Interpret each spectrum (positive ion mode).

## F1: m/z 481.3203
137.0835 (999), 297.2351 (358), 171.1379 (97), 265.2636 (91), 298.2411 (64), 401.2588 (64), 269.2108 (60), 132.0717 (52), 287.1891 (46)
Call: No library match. Candidate ion formulas, none certain: C25H45N4O3S+ (97% of fragment height). Fragments with one fitting formula: 171.1379 C10H19O2+. RT = 348 s

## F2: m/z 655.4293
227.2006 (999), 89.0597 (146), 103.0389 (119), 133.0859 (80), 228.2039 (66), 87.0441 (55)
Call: Tentatively CCCCCCCCCCCC(=O)OCCOCCOCCOCCOCCOCCOCCOCCOCCOCC(=O)O or a related isomer (C32H62O13, [M+H]+). Likely class: Carboxylic acids and derivatives. Estimated probability 0.67. RT = 399 s.
Possible structures for C32H62O13 [M+H]+ (probability): CCCCCCCCCCCC(=O)OCCOCCOCCOCCOCCOCCOCCOCCOCCOCC(=O)O 67% | something else 33%
Fragment ions: 87.0441 C4H7O2+ | 89.0597 C4H9O2+ | 103.0389 C4H7O3+ | 227.2006 C14H27O2+

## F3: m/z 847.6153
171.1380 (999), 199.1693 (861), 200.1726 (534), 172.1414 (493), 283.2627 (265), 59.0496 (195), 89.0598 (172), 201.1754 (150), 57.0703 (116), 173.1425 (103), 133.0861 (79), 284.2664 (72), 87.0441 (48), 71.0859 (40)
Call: Tentatively CCCCCCCCCCCCCCCC(=O)OCCOCCOCCOCCOCCOCCOCCOCCOCCOCCOCCOCCOCCO or a related isomer (C42H84O15, [M+NH4]+). What was isolated is the M+1 isotope of that ion. Estimated probability 0.55. RT = 475 s

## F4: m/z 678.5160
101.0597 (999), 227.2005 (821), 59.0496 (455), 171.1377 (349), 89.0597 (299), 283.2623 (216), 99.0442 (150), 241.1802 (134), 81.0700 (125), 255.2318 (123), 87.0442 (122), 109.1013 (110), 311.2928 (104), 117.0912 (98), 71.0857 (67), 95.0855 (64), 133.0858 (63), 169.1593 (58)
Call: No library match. Candidate ion formulas, none certain: C36H72NO10+ (93% of fragment height). Fragments with one fitting formula: 171.1377 C10H19O2+, 117.0912 C6H13O2+, 109.1013 C8H13+, 101.0597 C5H9O2+, 99.0442 C5H7O2+, 95.0855 C7H11+, 89.0597 C4H9O2+, 87.0442 C4H7O2+, 81.0700 C6H9+, 71.0857 C5H11+, 59.0496 C3H7O+. Commonly read as 89.0597 (polyethylene glycol unit), though other structures fit. RT = 522 s

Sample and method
Organism: Homo sapiens
Mass spectrometer: Q Exactive
Study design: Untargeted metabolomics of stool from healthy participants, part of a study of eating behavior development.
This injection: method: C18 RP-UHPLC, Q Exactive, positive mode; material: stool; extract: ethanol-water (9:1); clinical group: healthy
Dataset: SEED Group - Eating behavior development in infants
